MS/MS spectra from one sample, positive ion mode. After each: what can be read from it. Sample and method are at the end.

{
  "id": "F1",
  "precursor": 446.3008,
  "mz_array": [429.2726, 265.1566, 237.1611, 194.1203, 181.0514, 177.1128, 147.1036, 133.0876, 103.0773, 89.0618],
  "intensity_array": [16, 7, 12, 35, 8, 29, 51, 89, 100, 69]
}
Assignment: Likely nonaethylene glycol monomethyl ether, COCCOCCOCCOCCOCCOCCOCCOCCOCCO (C19H40O10, [M+NH4]+). RT 198 s.
Candidates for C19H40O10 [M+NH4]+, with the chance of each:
  nonaethylene glycol monomethyl ether, COCCOCCOCCOCCOCCOCCOCCOCCOCCO: 71%
  other: 29%
Peaks:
  89.0618 C4H9O2+
  103.0773 C5H11O2+ (*CCOCCOC)
  133.0876 C6H13O3+
  147.1036 C7H15O3+ (*CCOCCOCCOC)
  177.1128 C8H17O4+
  181.0514 C9H9O4+
  429.2726 C19H41O10+

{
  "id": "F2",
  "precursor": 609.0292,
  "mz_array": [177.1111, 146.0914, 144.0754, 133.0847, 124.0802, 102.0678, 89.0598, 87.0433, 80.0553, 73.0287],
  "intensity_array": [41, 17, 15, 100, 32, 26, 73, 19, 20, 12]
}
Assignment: Small ions: 144.0754 C5H10N3O2+, 89.0598 C4H9O2+, 87.0433 C4H7O2+, 73.0287 C3H5O2+. Possible markers: 89.0598 (polyethylene glycol unit). RT 268 s.

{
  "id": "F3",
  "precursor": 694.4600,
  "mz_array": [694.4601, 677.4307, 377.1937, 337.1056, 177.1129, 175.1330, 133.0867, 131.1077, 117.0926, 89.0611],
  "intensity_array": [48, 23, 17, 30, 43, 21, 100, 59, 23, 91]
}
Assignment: Ion formula probably C31H68NO15+. RT 257 s.
Candidates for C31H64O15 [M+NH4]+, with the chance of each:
  CCCOCCOCCOCCOCCOCCOCCOCCOCCOCCOCCOCCOCCOCCOCCO: 26%
  other: 74%
Peaks:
  89.0611 C4H9O2+
  117.0926 C6H13O2+
  131.1077 C7H15O2+
  133.0867 C6H13O3+
  175.1330 C9H19O3+
  177.1129 C8H17O4+
  677.4307 C31H65O15+
  694.4601 precursor

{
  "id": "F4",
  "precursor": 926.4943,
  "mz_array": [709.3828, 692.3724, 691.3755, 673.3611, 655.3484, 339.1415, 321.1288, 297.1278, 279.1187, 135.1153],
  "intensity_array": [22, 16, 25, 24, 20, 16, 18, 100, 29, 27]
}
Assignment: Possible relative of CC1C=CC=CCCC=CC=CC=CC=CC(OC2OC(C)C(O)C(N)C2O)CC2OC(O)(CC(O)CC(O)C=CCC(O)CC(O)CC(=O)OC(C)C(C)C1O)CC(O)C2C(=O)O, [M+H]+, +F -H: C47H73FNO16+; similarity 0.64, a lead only. RT 291 s.

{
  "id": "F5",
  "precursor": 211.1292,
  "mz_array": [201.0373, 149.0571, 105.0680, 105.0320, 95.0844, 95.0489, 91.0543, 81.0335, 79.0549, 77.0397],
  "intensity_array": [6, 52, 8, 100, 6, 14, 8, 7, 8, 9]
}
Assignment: Small ions: 79.0549 C6H7+. RT 300 s.

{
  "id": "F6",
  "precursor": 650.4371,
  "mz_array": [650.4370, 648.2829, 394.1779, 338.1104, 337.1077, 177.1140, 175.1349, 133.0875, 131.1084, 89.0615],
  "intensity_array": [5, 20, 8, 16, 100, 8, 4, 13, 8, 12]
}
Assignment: Candidate ion formulas, none certain: C33H65NO9P+, score 0.22. Small ions: 89.0615 C4H9O2+. RT 253 s.

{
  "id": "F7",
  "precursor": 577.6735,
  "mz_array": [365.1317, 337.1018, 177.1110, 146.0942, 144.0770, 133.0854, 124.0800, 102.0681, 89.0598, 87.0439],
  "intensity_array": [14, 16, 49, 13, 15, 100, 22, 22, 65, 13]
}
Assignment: Small ions: 89.0598 C4H9O2+, 87.0439 C4H7O2+. Possible markers: 89.0598 (polyethylene glycol unit). RT 265 s.

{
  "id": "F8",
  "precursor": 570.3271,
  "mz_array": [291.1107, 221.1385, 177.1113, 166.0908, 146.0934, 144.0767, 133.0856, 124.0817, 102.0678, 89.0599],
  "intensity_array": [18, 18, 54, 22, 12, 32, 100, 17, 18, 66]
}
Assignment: Small ions: 89.0599 C4H9O2+. Possible markers: 89.0599 (polyethylene glycol unit). RT 263 s.

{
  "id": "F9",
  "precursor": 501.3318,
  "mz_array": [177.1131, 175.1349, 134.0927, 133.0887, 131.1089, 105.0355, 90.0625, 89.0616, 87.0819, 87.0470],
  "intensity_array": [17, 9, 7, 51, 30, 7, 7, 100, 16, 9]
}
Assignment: Ion formula probably C23H49O11+. This ion alone may not settle the call. RT 241 s.
Peaks:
  87.0819 C5H11O+
  89.0616 C4H9O2+
  105.0355 C7H5O+
  175.1349 C9H19O3+
  177.1131 C8H17O4+

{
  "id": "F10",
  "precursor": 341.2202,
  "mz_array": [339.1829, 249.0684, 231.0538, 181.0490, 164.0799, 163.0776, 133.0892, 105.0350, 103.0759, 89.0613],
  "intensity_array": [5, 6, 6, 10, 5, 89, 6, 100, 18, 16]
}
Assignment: Ion formula probably C15H33O8+. This ion alone may not settle the call. RT 182 s.
Peaks:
  89.0613 C4H9O2+
  103.0759 C5H11O2+
  105.0350 C7H5O+

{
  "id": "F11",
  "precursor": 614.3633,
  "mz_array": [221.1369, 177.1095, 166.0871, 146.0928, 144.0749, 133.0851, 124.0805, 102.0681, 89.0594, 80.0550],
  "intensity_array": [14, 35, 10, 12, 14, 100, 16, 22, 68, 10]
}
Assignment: Small ions: 89.0594 C4H9O2+. Possible markers: 89.0594 (polyethylene glycol unit). RT 268 s.

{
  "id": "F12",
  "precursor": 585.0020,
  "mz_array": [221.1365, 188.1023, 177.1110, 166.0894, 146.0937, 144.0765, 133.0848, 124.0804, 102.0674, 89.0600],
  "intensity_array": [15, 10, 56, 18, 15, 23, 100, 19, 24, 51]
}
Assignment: Small ions: 89.0600 C4H9O2+. Possible markers: 89.0600 (polyethylene glycol unit). RT 265 s.

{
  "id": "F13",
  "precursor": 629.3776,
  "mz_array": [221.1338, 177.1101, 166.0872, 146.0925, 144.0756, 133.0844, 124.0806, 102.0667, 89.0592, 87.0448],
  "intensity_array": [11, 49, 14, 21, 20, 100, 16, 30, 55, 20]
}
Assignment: Small ions: 89.0592 C4H9O2+, 87.0448 C4H7O2+. Possible markers: 89.0592 (polyethylene glycol unit). RT 270 s.

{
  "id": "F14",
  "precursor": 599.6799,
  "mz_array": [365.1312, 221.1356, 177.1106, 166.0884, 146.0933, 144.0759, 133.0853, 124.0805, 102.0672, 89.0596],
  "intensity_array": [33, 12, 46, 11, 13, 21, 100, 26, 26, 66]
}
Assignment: Small ions: 89.0596 C4H9O2+. Possible markers: 89.0596 (polyethylene glycol unit). RT 267 s.

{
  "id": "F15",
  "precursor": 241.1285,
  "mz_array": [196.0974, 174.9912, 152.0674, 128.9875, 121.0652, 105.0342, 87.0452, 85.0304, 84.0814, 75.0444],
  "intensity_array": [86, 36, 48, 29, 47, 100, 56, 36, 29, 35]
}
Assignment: Tentatively Anserine, Cn1cncc1CC(NC(=O)CCN)C(=O)O (C10H16N4O3, [M+H]+). This scan alone may not settle the call. RT 21 s.
Candidates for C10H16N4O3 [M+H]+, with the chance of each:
  Anserine, Cn1cncc1CC(NC(=O)CCN)C(=O)O: 55%
  other: 45%
Peaks:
  75.0444 C3H7O2+
  84.0814 C5H10N+
  85.0304 C4H5O2+
  87.0452 C4H7O2+
  105.0342 C7H5O+
  121.0652 C8H9O+

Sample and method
Organism or sample type: Homo sapiens
Acquired on: maXis
Preparation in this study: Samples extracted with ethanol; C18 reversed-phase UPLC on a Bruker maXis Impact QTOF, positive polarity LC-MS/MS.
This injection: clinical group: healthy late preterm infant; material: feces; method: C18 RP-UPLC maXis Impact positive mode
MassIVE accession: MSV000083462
